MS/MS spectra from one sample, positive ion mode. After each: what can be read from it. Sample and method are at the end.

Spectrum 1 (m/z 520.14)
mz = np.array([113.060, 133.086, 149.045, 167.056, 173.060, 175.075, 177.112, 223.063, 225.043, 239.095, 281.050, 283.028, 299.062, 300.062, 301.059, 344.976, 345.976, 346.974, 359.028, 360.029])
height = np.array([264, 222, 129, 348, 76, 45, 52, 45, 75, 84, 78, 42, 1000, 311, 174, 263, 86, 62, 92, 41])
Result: Likely siloxane background ion. Retention 17.9 min.

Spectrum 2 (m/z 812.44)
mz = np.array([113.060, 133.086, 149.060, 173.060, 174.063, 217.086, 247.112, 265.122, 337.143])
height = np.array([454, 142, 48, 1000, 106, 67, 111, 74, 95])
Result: Low-mass fragments fit 113.060 C6H9O2+. Retention 17.9 min.

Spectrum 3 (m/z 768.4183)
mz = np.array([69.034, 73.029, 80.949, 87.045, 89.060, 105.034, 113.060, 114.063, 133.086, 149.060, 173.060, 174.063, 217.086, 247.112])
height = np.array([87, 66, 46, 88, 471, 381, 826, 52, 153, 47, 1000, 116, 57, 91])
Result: Low-mass fragments fit 113.060 C6H9O2+, 89.060 C4H9O2+, 87.045 C4H7O2+, 73.029 C3H5O2+, 69.034 C4H5O+. Often a marker: 89.060 (polyethylene glycol unit); isomers are possible. Retention 17.9 min.

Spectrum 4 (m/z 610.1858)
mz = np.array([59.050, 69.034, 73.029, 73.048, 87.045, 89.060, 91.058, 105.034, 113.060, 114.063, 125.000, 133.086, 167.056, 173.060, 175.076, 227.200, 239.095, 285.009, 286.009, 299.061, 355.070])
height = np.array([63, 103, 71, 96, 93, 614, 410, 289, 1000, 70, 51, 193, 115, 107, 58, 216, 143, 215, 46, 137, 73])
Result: Low-mass fragments fit 113.060 C6H9O2+, 89.060 C4H9O2+, 87.045 C4H7O2+, 73.029 C3H5O2+, 69.034 C4H5O+, 59.050 C3H7O+. Often a marker: 89.060 (polyethylene glycol unit); isomers are possible. Retention 17.9 min.

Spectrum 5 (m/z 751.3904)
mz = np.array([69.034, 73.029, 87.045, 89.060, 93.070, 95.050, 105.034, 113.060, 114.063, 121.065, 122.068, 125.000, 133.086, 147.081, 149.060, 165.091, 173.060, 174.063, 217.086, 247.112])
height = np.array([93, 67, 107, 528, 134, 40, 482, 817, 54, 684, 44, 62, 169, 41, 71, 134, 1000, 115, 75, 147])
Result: Low-mass fragments fit 121.065 C8H9O+, 113.060 C6H9O2+, 93.070 C7H9+, 89.060 C4H9O2+, 87.045 C4H7O2+, 73.029 C3H5O2+, 69.034 C4H5O+. Often a marker: 89.060 (polyethylene glycol unit); isomers are possible. Retention 18.0 min.

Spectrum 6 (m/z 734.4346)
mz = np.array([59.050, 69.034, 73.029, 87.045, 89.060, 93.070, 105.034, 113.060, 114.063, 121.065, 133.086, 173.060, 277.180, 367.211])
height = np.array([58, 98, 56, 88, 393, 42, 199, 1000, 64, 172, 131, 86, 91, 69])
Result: Low-mass fragments fit 121.065 C8H9O+, 113.060 C6H9O2+, 89.060 C4H9O2+, 87.045 C4H7O2+, 73.029 C3H5O2+, 69.034 C4H5O+, 59.050 C3H7O+. Often a marker: 89.060 (polyethylene glycol unit); isomers are possible. Retention 18.0 min.

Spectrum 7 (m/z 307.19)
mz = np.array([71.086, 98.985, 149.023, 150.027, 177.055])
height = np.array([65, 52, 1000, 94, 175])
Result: Low-mass fragments fit 71.086 C5H11+. Retention 18.0 min.

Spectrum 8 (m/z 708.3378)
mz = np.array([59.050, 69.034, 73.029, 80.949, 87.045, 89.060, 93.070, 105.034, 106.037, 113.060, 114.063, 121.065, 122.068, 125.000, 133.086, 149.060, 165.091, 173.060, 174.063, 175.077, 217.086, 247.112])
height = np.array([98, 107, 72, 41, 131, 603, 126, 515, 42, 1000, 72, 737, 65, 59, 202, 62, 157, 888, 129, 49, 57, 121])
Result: Low-mass fragments fit 121.065 C8H9O+, 113.060 C6H9O2+, 93.070 C7H9+, 89.060 C4H9O2+, 87.045 C4H7O2+, 73.029 C3H5O2+, 69.034 C4H5O+, 59.050 C3H7O+. Often a marker: 89.060 (polyethylene glycol unit); isomers are possible. Retention 18.0 min.

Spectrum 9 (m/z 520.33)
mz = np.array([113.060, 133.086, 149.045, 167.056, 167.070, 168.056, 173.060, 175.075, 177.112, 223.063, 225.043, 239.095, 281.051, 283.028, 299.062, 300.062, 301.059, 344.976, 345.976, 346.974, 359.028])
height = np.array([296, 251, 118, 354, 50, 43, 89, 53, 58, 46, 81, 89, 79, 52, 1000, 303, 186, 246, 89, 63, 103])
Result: Likely siloxane background ion. Retention 18.0 min.

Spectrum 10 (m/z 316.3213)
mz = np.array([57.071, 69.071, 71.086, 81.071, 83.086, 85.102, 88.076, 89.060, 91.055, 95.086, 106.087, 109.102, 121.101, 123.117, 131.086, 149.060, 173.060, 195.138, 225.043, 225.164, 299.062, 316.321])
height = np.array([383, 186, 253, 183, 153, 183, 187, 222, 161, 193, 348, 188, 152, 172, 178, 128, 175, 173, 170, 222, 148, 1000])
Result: Low-mass fragments fit 109.102 C8H13+, 106.087 C4H12NO2+, 95.086 C7H11+, 91.055 C7H7+, 89.060 C4H9O2+, 88.076 C4H10NO+, 85.102 C6H13+, 83.086 C6H11+, 81.071 C6H9+, 71.086 C5H11+, 69.071 C5H9+. Often a marker: 91.055 (benzyl or tropylium), 89.060 (polyethylene glycol unit); isomers are possible. Retention 18.0 min.

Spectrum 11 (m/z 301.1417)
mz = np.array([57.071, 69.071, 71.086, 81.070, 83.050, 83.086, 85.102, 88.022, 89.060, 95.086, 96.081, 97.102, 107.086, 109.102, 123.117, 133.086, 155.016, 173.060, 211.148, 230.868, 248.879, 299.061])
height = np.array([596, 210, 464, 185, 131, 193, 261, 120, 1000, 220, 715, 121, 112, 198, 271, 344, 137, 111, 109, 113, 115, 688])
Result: Low-mass fragments fit 123.117 C9H15+, 109.102 C8H13+, 107.086 C8H11+, 97.102 C7H13+, 96.081 C6H10N+, 95.086 C7H11+, 89.060 C4H9O2+, 85.102 C6H13+, 83.086 C6H11+, 83.050 C5H7O+, 81.070 C6H9+, 71.086 C5H11+, 69.071 C5H9+, 57.071 C4H9+. Often a marker: 89.060 (polyethylene glycol unit); isomers are possible. Retention 18.0 min.

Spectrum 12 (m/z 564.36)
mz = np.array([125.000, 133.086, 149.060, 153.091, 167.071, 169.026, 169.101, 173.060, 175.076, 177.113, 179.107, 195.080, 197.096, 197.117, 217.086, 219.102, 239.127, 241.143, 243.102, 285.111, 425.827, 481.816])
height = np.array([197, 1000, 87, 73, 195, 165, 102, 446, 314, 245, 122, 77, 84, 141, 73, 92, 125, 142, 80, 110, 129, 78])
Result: No annotation. Retention 18.0 min.

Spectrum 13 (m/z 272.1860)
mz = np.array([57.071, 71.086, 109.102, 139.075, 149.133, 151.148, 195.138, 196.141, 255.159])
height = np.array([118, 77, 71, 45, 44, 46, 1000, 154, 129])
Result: Low-mass fragments fit 109.102 C8H13+, 71.086 C5H11+, 57.071 C4H9+. Retention 18.1 min.

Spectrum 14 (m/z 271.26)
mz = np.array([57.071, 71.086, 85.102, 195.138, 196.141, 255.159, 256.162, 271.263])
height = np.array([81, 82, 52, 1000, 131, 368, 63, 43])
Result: Low-mass fragments fit 71.086 C5H11+, 57.071 C4H9+. Retention 18.1 min.

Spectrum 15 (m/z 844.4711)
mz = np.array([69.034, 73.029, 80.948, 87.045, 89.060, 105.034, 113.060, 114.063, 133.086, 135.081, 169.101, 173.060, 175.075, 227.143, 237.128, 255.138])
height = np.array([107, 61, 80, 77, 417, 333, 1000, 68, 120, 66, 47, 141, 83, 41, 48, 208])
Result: Low-mass fragments fit 113.060 C6H9O2+, 89.060 C4H9O2+, 87.045 C4H7O2+, 73.029 C3H5O2+, 69.034 C4H5O+. Often a marker: 89.060 (polyethylene glycol unit); isomers are possible. Retention 18.1 min.

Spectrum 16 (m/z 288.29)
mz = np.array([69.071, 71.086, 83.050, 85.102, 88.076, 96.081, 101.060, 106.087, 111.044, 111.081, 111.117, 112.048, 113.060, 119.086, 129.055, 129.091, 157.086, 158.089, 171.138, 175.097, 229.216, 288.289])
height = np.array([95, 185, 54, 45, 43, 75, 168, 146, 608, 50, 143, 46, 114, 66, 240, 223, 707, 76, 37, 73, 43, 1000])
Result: Low-mass fragments fit 106.087 C4H12NO2+, 88.076 C4H10NO+, 85.102 C6H13+, 83.050 C5H7O+, 71.086 C5H11+, 69.071 C5H9+. Retention 18.1 min.

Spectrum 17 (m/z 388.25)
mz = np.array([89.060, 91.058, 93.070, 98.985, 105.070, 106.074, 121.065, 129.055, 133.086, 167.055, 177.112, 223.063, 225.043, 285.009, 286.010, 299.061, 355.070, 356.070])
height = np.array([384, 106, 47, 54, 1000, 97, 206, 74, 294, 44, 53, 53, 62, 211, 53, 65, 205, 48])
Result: Low-mass fragments fit 129.055 C6H9O3+, 121.065 C8H9O+, 105.070 C8H9+, 89.060 C4H9O2+. Often a marker: 89.060 (polyethylene glycol unit); isomers are possible. Retention 18.1 min.

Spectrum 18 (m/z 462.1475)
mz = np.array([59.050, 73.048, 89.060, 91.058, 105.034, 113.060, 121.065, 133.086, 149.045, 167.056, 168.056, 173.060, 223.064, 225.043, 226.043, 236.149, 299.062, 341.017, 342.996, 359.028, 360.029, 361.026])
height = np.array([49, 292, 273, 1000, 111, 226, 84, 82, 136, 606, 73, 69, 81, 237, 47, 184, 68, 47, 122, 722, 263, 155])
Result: Likely siloxane background ion. Retention 18.1 min.

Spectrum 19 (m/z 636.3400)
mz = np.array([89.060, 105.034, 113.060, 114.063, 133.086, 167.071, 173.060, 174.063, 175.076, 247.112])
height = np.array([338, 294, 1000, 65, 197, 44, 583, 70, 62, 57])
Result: Low-mass fragments fit 113.060 C6H9O2+, 89.060 C4H9O2+. Often a marker: 89.060 (polyethylene glycol unit); isomers are possible. Retention 18.1 min.

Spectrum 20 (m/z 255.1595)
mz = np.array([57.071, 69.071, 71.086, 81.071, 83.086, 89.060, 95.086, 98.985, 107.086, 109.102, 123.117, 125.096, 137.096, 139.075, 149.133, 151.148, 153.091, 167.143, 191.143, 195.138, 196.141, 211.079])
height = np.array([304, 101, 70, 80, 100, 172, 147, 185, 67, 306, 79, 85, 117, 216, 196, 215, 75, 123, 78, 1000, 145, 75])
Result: Low-mass fragments fit 149.133 C11H17+, 125.096 C8H13O+, 123.117 C9H15+, 109.102 C8H13+, 107.086 C8H11+, 95.086 C7H11+, 89.060 C4H9O2+, 83.086 C6H11+, 81.071 C6H9+, 71.086 C5H11+, 69.071 C5H9+. Often a marker: 89.060 (polyethylene glycol unit); isomers are possible. Retention 18.1 min.

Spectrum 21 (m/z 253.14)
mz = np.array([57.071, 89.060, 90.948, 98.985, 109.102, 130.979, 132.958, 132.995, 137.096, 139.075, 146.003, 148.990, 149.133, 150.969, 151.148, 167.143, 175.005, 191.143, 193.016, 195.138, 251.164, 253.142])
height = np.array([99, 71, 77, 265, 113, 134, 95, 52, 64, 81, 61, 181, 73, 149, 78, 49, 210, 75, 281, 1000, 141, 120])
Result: Low-mass fragments fit 151.148 C11H19+, 109.102 C8H13+, 89.060 C4H9O2+, 57.071 C4H9+. Retention 18.2 min.

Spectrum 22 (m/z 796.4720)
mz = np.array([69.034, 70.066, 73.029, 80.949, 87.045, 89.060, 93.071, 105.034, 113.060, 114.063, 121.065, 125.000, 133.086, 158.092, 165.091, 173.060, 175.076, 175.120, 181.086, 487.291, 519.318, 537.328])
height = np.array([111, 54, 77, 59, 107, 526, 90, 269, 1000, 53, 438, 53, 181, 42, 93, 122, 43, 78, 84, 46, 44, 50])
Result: Low-mass fragments fit 121.065 C8H9O+, 113.060 C6H9O2+, 93.071 C7H9+, 89.060 C4H9O2+, 87.045 C4H7O2+, 73.029 C3H5O2+, 70.066 C4H8N+, 69.034 C4H5O+. Often a marker: 89.060 (polyethylene glycol unit); isomers are possible. Retention 18.2 min.

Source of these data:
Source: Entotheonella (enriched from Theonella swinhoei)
Acquired on: Q Exactive
Preparation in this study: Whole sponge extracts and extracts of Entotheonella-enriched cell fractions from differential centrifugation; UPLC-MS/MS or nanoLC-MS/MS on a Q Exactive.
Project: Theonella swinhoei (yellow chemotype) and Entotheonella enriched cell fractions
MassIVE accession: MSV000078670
